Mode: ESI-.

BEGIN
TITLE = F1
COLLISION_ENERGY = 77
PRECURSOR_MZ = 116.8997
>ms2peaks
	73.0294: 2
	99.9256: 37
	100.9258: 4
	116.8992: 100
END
Likely inorganic or metal-containing ion. RT 3.7 min.

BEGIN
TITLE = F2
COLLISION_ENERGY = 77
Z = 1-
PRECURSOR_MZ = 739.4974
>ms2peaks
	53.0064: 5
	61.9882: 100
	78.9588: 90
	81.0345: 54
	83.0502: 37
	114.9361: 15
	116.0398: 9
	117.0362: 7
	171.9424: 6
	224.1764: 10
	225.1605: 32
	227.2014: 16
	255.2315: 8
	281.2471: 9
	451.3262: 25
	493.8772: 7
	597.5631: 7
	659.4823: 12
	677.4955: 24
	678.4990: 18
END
Formula: undetermined. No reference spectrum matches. RT 3.6 min.

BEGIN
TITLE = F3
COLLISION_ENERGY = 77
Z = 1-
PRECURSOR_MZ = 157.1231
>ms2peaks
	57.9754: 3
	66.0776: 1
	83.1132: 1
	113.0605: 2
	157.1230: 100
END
Ion formula probably C9H17O2-. RT 3.7 min.

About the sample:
MS platform: Thermo Q Exactive Orbitrap
Preparation in this study: Cells quenched with liquid nitrogen, extracted with ice-cold methanol by freeze/thaw cycles, dried and resuspended. ZIC-pHILIC HILIC on Dionex 3000 with Q Exactive Orbitrap, positive/negative polarity switching, full scan.
Run type: pooled QC
Method: MS/MS negative mode
Run details: material: Cultured cells; chromatography: HILIC; SeQuant ZIC-pHILIC (150 x 4.2 mm, 5 um)
Study: Chemoresistant Cancer Cell Lines are Characterized by Migratory, Amino Acid Metabolism, Protein Catabolism and IFN1 Signalling Perturbations
